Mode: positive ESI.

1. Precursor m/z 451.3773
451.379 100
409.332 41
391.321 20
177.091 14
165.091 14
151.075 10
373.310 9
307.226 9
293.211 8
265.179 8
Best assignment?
Neutral losses: C3H6 to 409.332. Ranked ion formulas (unconfirmed): C28H51O4+ (score 0.84, explains 85%). The first would be C28H50O4 as [M+H]+. Assuming C28H51O4+: peaks explained: 409.332 C25H45O4+, 391.321 C25H43O3+, 373.310 C25H41O2+, 307.226 C19H31O3+, 293.211 C18H29O3+, 265.179 C16H25O3+, 177.091 C11H13O2+, 165.091 C10H13O2+, 151.075 C9H11O2+. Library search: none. It comes off at 329 s.

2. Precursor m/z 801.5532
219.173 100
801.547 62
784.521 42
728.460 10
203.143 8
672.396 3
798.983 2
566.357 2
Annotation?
[M+NH4]+ of C48H69N3O6; best candidate, uncertain: Irganox 3114, CC(C)(C)c1cc(Cn2c(=O)n(Cc3cc(C(C)(C)C)c(O)c(C(C)(C)C)c3)c(=O)n(Cc3cc(C(C)(C)C)c(O)c(C(C)(C)C)c3)c2=O)cc(C(C)(C)C)c1O. Class: Benzene and substituted derivatives. Estimated probability 0.66. It comes off at 332 s.
Peaks:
- 801.547: C48H73N4O6+ (precursor)
- 728.460: C44H62N3O6+
- 219.173: C15H23O+
- 203.143: C14H19O+
Structure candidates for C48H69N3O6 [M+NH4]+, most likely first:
- Irganox 3114, CC(C)(C)c1cc(Cn2c(=O)n(Cc3cc(C(C)(C)C)c(O)c(C(C)(C)C)c3)c(=O)n(Cc3cc(C(C)(C)C)c(O)c(C(C)(C)C)c3)c2=O)cc(C(C)(C)C)c1O 66%
- something else 34%

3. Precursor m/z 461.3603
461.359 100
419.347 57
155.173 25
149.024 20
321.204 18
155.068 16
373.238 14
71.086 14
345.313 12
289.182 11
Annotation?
Tentative composition C29H49O4+. This scan alone may not settle the call. It comes off at 337 s.

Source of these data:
Run type: pooled QC
Method: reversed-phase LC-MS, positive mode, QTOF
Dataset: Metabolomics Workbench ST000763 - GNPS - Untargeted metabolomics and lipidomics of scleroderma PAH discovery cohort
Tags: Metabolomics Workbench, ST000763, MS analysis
